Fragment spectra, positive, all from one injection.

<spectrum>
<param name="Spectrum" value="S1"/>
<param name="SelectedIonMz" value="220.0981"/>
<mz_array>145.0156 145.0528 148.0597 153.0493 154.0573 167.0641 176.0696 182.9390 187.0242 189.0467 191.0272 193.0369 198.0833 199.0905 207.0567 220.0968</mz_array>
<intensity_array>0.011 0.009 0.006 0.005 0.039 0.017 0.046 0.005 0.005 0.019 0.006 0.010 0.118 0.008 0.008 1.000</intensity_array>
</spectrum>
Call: Tentative composition C12H14NO3+. This scan alone may not settle the call. RT = 141 s

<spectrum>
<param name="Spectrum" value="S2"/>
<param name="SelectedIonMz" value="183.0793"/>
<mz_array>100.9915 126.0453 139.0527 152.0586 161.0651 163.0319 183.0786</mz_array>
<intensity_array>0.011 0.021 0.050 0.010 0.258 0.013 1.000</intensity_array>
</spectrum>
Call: Reads as inorganic or metal-containing ion. This scan alone may not settle the call. RT = 137 s

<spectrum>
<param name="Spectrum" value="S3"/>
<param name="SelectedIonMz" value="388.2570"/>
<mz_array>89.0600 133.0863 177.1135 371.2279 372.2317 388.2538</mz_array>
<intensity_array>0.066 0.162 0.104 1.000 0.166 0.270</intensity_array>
<annotation>"C4H9O2+ from *CCOCCO" "C6H13O3+ from *CCOCCOCCO" "C8H17O4+ from *CCOCCOCCOCCO" "C16H35O9+ (loss of NH3)" "" "precursor"</annotation>
</spectrum>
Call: [M+NH4]+ of C16H34O9, probably Octaethylene glycol, OCCOCCOCCOCCOCCOCCOCCOCCO. Class: Organooxygen compounds. RT = 145 s.
Structure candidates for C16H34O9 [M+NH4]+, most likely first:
- Octaethylene glycol, OCCOCCOCCOCCOCCOCCOCCOCCO: 0.89
- something else: 0.11

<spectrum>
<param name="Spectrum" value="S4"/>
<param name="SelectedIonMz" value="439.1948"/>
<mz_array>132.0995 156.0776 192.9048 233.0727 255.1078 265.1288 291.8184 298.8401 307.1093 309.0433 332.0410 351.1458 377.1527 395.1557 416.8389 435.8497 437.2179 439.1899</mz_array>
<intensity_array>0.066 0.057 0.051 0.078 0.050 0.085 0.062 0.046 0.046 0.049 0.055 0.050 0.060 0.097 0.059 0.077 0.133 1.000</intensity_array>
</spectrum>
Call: Tentative composition C17H36KO10+. Another ion of the same compound would help confirm this. RT = 143 s

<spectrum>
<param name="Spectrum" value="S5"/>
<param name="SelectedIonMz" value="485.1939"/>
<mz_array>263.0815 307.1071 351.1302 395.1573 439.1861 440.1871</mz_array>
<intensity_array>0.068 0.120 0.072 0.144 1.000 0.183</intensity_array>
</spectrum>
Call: Precursor loses CH2O2 to 439.1861. Formula candidates: C25H29N2O8+, score 0.34; C22H33N2O8S+, score 0.09. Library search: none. RT = 141 s

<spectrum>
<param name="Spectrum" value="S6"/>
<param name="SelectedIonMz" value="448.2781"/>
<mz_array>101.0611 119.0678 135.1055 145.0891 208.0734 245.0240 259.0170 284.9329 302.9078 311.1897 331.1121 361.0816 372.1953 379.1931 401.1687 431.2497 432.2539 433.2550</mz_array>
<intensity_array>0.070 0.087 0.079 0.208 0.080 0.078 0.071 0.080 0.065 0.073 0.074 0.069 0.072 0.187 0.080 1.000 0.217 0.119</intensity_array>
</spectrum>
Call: Precursor loses NH3 to 431.2497. Formula candidates: C24H38N3O5+, score 0.31. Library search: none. RT = 136 s

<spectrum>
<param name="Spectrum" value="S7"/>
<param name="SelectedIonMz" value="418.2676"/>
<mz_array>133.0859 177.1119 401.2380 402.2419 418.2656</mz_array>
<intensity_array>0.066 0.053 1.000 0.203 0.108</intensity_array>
<annotation>"C6H13O3+" "C8H17O4+" "C17H37O10+ (loss of NH3)" "" "precursor"</annotation>
</spectrum>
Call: Ion C17H40NO10+, likely [M+NH4]+ of C17H36O10; structure open. Class: Glycerolipids. RT = 142 s.
Structure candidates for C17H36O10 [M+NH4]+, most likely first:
- OCCOCCOCCOCCOCC(O)COCCOCCOCCO (in silico): 0.06
- OCCOCCOCCOCCOCCOCC(O)COCCOCCO (in silico): 0.05
- something else: 0.89

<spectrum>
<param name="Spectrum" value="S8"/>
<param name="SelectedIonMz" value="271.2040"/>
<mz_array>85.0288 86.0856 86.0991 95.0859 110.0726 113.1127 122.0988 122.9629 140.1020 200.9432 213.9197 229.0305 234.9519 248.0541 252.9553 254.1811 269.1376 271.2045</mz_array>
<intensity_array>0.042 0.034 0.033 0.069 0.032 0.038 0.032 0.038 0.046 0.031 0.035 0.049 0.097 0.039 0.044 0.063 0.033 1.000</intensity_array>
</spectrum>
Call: Composition C14H27N2O3+; not identified further. This scan alone may not settle the call. RT = 145 s

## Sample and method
Species: Homo sapiens
Mass spectrometer: maXis
Method: C18 reverse phase, ESI positive, maXis
Material: facial skin swab
Clinical group: healthy
Extract: ethanol-water 1:1
Study: Shiseido skin samples
Keywords: skin, beauty products
